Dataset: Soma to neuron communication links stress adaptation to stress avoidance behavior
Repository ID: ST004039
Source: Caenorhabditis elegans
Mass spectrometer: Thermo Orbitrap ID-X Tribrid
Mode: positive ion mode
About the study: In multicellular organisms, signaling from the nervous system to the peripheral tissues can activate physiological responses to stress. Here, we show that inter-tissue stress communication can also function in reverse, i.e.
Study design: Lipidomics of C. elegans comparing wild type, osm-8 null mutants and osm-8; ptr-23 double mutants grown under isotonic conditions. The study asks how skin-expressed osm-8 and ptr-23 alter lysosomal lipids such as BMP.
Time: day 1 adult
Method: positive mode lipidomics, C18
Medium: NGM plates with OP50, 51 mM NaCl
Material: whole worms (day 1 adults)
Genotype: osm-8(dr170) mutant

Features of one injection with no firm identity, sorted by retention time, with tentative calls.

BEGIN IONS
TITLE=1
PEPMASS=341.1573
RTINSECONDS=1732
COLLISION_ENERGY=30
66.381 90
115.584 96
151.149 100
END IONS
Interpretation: Best ion formula, uncertain: C15H26NaO7+. This ion alone may not settle the call. Some main peaks are unassigned, so the spectrum may be mixed. The spectrum may be mixed.

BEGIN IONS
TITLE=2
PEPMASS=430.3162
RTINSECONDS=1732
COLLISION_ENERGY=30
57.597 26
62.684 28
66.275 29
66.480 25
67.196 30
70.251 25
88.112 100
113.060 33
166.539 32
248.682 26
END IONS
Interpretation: Best ion formula, uncertain: C23H44NO6+. A better scan would help confirm this. Some main peaks are unassigned, so the spectrum may be mixed. The spectrum may be mixed.

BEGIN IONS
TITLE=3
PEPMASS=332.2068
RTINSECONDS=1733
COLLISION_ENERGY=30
71.091 57
88.112 71 C5H14N+
97.064 63 C6H9O+
123.080 66 C8H11O+
169.085 100 C9H13O3+
216.233 57
253.211 56
END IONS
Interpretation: Best ion formula, uncertain: C16H30NO6+. A better scan would help confirm this. Estimated probability 0.83.

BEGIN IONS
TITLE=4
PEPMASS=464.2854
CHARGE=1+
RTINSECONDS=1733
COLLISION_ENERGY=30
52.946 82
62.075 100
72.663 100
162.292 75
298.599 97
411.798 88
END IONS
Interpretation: Best ion formula, uncertain: C22H42NO9+. A better scan would help confirm this. Some main peaks are unassigned, so the spectrum may be mixed.

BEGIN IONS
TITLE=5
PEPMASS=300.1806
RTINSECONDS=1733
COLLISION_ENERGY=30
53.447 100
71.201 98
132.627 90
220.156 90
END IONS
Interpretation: Ion formula C15H26NO5+; adduct and structure open. A better scan would help confirm this. Some main peaks are unassigned, so the spectrum may be mixed.

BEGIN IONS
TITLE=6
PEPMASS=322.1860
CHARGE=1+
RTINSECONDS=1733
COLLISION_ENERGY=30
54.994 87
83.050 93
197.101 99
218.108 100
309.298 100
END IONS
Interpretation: Best ion formula, uncertain: C14H28NO7+. A better scan would help confirm this. Some main peaks are unassigned, so the spectrum may be mixed.

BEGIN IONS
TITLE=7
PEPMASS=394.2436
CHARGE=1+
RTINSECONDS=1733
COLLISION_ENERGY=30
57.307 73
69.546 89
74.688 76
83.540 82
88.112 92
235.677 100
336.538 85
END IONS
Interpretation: Best ion formula, uncertain: C18H36NO8+. This ion alone may not settle the call. Some main peaks are unassigned, so the spectrum may be mixed.

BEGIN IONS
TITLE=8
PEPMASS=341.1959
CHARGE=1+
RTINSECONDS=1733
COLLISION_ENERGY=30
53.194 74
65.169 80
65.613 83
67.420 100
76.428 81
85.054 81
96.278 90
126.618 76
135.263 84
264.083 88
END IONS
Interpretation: Best ion formula, uncertain: C18H29O6+. A better scan would help confirm this. Some main peaks are unassigned, so the spectrum may be mixed. The spectrum may be mixed.

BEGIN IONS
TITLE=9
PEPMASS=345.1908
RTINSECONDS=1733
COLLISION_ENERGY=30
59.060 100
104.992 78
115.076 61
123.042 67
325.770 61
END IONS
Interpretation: Best ion formula, uncertain: C17H29O7+. This ion alone may not settle the call. Some main peaks are unassigned, so the spectrum may be mixed. The spectrum may be mixed.

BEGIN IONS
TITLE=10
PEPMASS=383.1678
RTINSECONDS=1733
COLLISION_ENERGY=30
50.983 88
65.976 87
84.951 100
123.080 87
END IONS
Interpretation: Best ion formula, uncertain: C17H28NaO8+. This ion alone may not settle the call. The spectrum may be mixed.

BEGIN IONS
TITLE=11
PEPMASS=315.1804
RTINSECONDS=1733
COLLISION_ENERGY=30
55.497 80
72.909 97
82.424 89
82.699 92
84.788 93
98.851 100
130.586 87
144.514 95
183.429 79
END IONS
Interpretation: Best ion formula, uncertain: C16H27O6+. This ion alone may not settle the call. Some main peaks are unassigned, so the spectrum may be mixed.

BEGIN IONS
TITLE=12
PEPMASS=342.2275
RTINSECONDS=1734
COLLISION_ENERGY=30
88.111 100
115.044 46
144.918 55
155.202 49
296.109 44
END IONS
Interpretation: Best ion formula, uncertain: C18H32NO5+. Some main peaks are unassigned, so the spectrum may be mixed. The spectrum may be mixed.

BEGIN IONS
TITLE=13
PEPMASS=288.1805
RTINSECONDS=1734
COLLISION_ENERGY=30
88.076 38 C4H10NO+
90.594 20
106.086 100 C4H12NO2+
END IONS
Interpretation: Ion formula C14H26NO5+; adduct and structure open. Estimated probability 0.98. The spectrum may be mixed.

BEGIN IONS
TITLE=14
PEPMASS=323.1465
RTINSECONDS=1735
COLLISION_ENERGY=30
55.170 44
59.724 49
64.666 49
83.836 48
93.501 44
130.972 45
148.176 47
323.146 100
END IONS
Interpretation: Ion formula C15H24NaO6+; adduct and structure open. This ion alone may not settle the call. Some main peaks are unassigned, so the spectrum may be mixed. The spectrum may be mixed.

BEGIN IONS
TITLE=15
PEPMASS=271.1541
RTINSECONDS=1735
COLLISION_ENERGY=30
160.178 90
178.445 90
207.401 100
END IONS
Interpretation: Ion formula C14H23O5+; adduct and structure open. This ion alone may not settle the call. Some main peaks are unassigned, so the spectrum may be mixed. The spectrum may be mixed.

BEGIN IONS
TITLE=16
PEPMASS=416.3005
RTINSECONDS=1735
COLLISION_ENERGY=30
67.032 37
88.112 100 C5H14N+
102.128 52 C6H16N+
123.080 63 C8H11O+
364.666 44
393.080 43
END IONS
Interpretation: Best ion formula, uncertain: C22H42NO6+. A better scan would help confirm this. Estimated probability 0.73. The spectrum may be mixed.

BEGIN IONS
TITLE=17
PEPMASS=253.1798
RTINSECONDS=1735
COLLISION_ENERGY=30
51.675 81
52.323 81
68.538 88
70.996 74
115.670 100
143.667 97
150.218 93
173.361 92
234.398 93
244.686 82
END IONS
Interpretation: Best ion formula, uncertain: C15H25O3+. A better scan would help confirm this. Some main peaks are unassigned, so the spectrum may be mixed. The spectrum may be mixed.

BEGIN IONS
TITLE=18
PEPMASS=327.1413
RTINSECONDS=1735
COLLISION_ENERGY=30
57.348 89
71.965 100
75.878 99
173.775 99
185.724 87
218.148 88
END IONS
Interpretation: Best ion formula, uncertain: C14H24NaO7+. This ion alone may not settle the call. Some main peaks are unassigned, so the spectrum may be mixed. The spectrum may be mixed.

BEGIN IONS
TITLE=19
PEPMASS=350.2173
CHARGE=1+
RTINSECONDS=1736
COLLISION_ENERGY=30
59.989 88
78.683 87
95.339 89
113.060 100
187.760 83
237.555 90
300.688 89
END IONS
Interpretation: Best ion formula, uncertain: C16H32NO7+. Some main peaks are unassigned, so the spectrum may be mixed.

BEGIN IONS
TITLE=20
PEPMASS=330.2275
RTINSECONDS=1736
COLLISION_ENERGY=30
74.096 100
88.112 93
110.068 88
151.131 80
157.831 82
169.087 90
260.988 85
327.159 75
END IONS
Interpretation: Best ion formula, uncertain: C17H32NO5+. Some main peaks are unassigned, so the spectrum may be mixed. The spectrum may be mixed.

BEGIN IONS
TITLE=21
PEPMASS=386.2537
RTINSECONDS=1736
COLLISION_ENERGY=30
88.112 100 C5H14N+
95.027 39
102.128 57 C6H16N+
282.872 41
END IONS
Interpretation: Best ion formula, uncertain: C20H36NO6+. A better scan would help confirm this. Estimated probability 0.74. The spectrum may be mixed.

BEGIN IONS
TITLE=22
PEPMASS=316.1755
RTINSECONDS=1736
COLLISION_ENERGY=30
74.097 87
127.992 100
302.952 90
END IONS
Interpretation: Best ion formula, uncertain: C15H26NO6+. A better scan would help confirm this. The spectrum may be mixed.

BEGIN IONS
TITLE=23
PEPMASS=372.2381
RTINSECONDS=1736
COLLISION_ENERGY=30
59.060 31
66.881 28
74.096 26 C4H12N+
88.112 100 C5H14N+
101.059 32 C5H9O2+
END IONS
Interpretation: Best ion formula, uncertain: C19H34NO6+. A better scan would help confirm this. Estimated probability 0.83. The spectrum may be mixed.

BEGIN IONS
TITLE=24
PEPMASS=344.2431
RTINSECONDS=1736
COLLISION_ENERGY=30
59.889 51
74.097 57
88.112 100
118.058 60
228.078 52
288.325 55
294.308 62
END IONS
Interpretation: Best ion formula, uncertain: C18H34NO5+. Some main peaks are unassigned, so the spectrum may be mixed. The spectrum may be mixed.

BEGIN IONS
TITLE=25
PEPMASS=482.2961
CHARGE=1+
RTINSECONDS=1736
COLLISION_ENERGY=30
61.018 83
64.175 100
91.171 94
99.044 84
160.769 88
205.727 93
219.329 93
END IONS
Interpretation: Best ion formula, uncertain: C22H44NO10+. This ion alone may not settle the call. Some main peaks are unassigned, so the spectrum may be mixed.

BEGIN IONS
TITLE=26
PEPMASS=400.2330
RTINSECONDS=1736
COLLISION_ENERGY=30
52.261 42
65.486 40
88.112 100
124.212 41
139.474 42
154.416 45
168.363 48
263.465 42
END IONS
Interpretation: Best ion formula, uncertain: C20H34NO7+. A better scan would help confirm this. Some main peaks are unassigned, so the spectrum may be mixed. The spectrum may be mixed.

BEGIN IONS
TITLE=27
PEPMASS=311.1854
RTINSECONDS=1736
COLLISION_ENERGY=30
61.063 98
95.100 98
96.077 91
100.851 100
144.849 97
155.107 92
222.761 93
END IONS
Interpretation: Best ion formula, uncertain: C17H27O5+. This ion alone may not settle the call. The spectrum may be mixed.

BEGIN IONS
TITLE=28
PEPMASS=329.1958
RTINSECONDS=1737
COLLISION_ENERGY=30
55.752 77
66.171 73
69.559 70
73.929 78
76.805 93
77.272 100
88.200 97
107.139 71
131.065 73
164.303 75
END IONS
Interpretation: Best ion formula, uncertain: C17H29O6+. This ion alone may not settle the call. Some main peaks are unassigned, so the spectrum may be mixed. The spectrum may be mixed.

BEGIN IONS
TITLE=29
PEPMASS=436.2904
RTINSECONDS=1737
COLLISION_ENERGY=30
62.704 58
72.597 55
74.096 85 C4H12N+
90.311 58
97.065 100 C6H9O+
END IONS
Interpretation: Best ion formula, uncertain: C21H42NO8+. This ion alone may not settle the call. Estimated probability 0.88. The spectrum may be mixed.

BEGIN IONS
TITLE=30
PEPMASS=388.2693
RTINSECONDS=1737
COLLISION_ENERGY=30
58.419 18
88.112 100 C5H14N+
122.170 21
359.622 17
END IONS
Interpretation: Best ion formula, uncertain: C20H38NO6+. A better scan would help confirm this. Estimated probability 0.88. The spectrum may be mixed.

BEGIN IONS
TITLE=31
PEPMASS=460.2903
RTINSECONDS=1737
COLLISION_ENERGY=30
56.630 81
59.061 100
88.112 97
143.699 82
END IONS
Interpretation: Best ion formula, uncertain: C23H42NO8+. A better scan would help confirm this. Some main peaks are unassigned, so the spectrum may be mixed. The spectrum may be mixed.

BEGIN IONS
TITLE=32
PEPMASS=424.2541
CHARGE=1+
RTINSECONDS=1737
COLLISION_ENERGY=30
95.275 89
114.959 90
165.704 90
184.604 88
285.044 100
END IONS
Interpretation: Best ion formula, uncertain: C19H38NO9+. This ion alone may not settle the call. Some main peaks are unassigned, so the spectrum may be mixed.

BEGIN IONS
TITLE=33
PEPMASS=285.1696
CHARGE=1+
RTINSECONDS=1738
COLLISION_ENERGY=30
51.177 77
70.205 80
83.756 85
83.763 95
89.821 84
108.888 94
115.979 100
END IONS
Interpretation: Best ion formula, uncertain: C15H25O5+. A better scan would help confirm this. Some main peaks are unassigned, so the spectrum may be mixed. The spectrum may be mixed.

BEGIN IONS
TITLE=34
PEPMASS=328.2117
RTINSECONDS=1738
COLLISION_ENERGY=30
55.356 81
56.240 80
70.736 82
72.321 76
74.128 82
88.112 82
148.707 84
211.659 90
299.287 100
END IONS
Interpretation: Best ion formula, uncertain: C17H30NO5+. A better scan would help confirm this. Some main peaks are unassigned, so the spectrum may be mixed. The spectrum may be mixed.
